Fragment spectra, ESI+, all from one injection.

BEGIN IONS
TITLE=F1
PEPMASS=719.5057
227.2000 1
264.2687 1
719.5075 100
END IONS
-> The ion is C40H72NaO9+. This ion alone may not settle the call. It comes off at 570 s.

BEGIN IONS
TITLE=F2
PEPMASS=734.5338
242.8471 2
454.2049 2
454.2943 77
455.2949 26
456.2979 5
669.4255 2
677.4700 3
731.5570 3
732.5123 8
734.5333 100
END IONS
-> [M+Na]+ of C44H73NO6; a weak lead is CCCCCC=CCC=CCCCCCCCC(=O)OC1CCC2(C)C(CCC3C2CC(O)C2(C)C(C(C)CCC(=O)NCC(=O)O)CCC32)C1 or something close to it. Class: Steroids and steroid derivatives. It comes off at 571 s.
Ranked candidates for C44H73NO6 [M+Na]+: CCCCCC=CCC=CCCCCCCCC(=O)OC1CCC2(C)C(CCC3C2CC(O)C2(C)C(C(C)CCC(=O)NCC(=O)O)CCC32)C1, p=0.69; CCCCCC=CCC=CCCCCCCCC(=O)OC1CC2C(CCC3CC(O)CCC32C)C2CCC(C(C)CCC(=O)NCC(=O)O)C12C (in silico), p=0.04; none of these, p=0.27
Fragment ions: 734.5333: precursor; 454.2943: C28H40NO4+

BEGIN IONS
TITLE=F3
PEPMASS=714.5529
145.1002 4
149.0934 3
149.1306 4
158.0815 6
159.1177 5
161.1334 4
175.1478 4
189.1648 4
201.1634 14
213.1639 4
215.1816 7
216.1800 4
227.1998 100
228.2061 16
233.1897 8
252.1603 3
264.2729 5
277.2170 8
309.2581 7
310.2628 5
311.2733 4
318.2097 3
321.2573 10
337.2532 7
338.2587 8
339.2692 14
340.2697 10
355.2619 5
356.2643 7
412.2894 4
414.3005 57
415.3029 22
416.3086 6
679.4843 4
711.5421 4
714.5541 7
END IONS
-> [M+NH4]+ of C40H72O9; a weak lead is CCCCCCCCCCCC(=O)OCCOCCOCCOCCOCCOCCOCCOc1ccc(CCCCCCCC)cc1 or something close to it. Class: Benzene and substituted derivatives. This scan alone may not settle the call. It comes off at 572 s.
Ranked candidates for C40H72O9 [M+NH4]+: CCCCCCCCCCCC(=O)OCCOCCOCCOCCOCCOCCOCCOc1ccc(CCCCCCCC)cc1, p=0.67; none of these, p=0.33
Fragment ions: 714.5541: precursor; 355.2619: C24H35O2+; 337.2532: C24H33O+; 321.2573: C24H33+; 311.2733: C23H35+; 309.2581: C23H33+; 233.1897: C16H25O+; 227.1998: C14H27O2+; 213.1639: C16H21+; 201.1634: C15H21+; 158.0815: C7H12NO3+

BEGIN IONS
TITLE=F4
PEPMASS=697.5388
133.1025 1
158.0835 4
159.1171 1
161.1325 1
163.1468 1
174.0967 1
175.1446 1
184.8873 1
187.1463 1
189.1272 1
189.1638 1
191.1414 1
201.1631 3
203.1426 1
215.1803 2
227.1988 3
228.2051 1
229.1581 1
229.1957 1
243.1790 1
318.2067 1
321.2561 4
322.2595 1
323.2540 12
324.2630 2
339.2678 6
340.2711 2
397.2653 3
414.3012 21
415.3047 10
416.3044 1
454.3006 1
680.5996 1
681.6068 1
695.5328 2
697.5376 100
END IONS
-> C42H74NaO6+; most likely C42H74O6 as [M+Na]+. No structure assigned. Class: Steroids and steroid derivatives. This scan alone may not settle the call. It comes off at 575 s.
Ranked candidates for C42H74O6 [M+Na]+: CCCCCCC(O)CCCCCCCCCCC(=O)OC1CCC2(C)C(CCC3C2CC(O)C2(C)C(C(C)CCC(=O)O)CCC32)C1 (in silico), p=0.10; CCCCCCC(O)CCCCCCCCCCC(=O)OC1CCC2(C)C(C1)CC(O)C1C2CCC2(C)C(C(C)CCC(=O)O)CCC12 (in silico), p=0.03; none of these, p=0.87
Fragment ions: 697.5376: precursor; 339.2678: C24H35O+; 323.2540: C18H36NaO3+; 321.2561: C24H33+; 229.1581: C16H21O+; 203.1426: C14H19O+; 201.1631: C15H21+; 189.1638: C14H21+; 189.1272: C13H17O+; 161.1325: C12H17+; 159.1171: C12H15+

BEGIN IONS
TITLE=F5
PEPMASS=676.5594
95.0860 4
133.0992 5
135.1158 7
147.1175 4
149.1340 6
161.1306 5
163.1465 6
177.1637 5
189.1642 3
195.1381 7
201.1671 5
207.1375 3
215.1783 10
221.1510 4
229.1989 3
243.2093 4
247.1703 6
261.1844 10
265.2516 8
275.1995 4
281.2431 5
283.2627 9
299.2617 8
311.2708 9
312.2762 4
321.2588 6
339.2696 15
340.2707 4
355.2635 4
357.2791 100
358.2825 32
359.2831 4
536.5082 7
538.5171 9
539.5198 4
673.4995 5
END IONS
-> C42H75O6+; most likely C42H74O6 as [M+H]+. No structure assigned. Class: Steroids and steroid derivatives. The selected precursor is its M+1 isotope peak. It comes off at 577 s.

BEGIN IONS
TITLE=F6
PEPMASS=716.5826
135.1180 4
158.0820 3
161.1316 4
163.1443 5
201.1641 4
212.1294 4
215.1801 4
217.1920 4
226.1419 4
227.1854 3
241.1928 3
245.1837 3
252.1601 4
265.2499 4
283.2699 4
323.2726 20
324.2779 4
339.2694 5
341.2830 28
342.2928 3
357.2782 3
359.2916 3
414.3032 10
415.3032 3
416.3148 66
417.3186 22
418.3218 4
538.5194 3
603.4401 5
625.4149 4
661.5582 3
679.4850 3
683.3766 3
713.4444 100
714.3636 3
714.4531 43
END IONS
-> Tentative composition C44H78NO6+. This scan alone may not settle the call. It comes off at 580 s.

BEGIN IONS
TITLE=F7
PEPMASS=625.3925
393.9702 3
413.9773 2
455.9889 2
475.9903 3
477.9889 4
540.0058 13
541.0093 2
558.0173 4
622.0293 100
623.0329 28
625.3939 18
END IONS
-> Tentative composition C32H58NaO10+. This ion alone may not settle the call. Much of the strong signal is not assigned to this ion. It comes off at 583 s.

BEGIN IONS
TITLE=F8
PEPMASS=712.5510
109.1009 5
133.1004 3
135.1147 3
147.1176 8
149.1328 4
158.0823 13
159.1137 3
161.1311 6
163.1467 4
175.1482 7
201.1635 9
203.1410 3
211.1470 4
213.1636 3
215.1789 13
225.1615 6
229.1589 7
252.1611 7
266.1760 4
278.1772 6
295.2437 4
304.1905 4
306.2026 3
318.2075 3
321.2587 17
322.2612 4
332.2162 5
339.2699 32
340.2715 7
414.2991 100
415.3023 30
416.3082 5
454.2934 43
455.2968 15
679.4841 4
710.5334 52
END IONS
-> The ion is C44H74NO6+. This scan alone may not settle the call. It comes off at 588 s.

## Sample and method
Source: Homo sapiens
MS platform: maXis
Study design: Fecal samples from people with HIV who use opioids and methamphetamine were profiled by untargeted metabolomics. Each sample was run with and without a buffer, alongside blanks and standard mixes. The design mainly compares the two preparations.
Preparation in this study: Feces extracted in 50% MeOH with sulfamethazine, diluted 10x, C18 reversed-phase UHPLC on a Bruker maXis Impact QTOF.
This injection: material: feces; extract: 50% methanol; method: C18 RP-UHPLC, Bruker maXis Impact; treatment: with buffer; clinical group: HIV infection with opioid and methamphetamine addiction
Data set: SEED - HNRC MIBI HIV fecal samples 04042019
Keywords: CMI, SEED, HIV, fecal, Human
